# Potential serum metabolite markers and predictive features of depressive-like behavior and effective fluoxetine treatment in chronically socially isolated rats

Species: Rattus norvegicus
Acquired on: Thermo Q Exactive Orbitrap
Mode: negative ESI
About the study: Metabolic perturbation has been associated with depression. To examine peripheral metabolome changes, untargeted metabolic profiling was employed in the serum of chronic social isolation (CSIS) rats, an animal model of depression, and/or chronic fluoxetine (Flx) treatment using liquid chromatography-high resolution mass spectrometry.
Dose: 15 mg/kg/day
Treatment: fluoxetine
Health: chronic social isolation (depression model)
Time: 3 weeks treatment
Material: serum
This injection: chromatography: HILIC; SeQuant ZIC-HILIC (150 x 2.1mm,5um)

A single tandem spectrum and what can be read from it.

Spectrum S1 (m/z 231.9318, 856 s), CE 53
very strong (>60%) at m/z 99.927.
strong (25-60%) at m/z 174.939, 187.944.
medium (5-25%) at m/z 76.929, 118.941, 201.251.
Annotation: Reads as inorganic or metal-containing ion.
